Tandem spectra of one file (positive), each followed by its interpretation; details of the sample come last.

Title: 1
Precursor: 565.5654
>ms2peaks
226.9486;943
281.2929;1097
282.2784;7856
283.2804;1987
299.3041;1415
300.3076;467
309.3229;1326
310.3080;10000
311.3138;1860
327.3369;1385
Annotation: Composition C36H73N2O2+; not identified further. A better scan would help confirm this. tR 11.5 min.

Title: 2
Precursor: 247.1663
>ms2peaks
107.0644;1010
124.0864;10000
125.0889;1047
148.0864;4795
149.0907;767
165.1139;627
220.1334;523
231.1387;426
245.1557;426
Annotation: Best ion formula, uncertain: C12H19N6+. tR 12.2 min.
Peak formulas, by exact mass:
- 165.1139 C8H13N4+ loss of C4H6N2
- 148.0864 C8H10N3+ loss of C4H9N3
- 124.0864 C6H10N3+

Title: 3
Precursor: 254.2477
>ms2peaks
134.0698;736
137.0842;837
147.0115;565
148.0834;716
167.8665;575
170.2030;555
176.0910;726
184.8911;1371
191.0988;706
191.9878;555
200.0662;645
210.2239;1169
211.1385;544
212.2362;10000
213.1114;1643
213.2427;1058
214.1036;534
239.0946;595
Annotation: Best ion formula, uncertain: C16H32NO+. tR 12.3 min.
Peak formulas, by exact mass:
- 212.2362 C14H30N+ loss of C2H2O
- 210.2239 C14H28N+ loss of C2H4O

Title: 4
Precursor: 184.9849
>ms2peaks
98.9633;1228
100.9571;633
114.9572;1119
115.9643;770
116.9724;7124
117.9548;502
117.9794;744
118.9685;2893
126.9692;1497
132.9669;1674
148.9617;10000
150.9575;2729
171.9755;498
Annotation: Reads as inorganic or metal-containing ion. tR 12.4 min.

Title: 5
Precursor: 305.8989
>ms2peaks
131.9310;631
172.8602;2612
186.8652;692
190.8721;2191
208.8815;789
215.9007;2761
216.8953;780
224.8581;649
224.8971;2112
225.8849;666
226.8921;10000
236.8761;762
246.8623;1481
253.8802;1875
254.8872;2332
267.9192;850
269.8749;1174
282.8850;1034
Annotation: Reads as inorganic or metal-containing ion. A better scan would help confirm this. tR 12.6 min.

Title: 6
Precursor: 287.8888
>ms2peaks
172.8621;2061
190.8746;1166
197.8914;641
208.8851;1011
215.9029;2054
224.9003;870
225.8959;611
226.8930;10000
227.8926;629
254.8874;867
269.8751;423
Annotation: Reads as inorganic or metal-containing ion. tR 12.7 min.

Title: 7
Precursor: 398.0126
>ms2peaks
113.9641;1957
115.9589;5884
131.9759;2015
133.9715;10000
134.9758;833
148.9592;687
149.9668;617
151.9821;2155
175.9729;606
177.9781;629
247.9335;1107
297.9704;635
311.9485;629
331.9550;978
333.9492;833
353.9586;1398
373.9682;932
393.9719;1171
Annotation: Reads as inorganic or metal-containing ion. tR 13.0 min.

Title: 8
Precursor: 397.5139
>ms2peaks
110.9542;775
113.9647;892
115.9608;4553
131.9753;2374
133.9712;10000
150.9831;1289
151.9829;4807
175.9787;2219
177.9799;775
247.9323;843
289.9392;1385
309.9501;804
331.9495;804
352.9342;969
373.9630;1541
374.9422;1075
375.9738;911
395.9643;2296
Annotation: Reads as inorganic or metal-containing ion. tR 13.0 min.

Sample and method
MS platform: maXis
Study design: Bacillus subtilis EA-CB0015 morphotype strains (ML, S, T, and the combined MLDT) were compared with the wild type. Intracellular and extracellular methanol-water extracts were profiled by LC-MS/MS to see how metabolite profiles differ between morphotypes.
Run details: run type: blank
Project: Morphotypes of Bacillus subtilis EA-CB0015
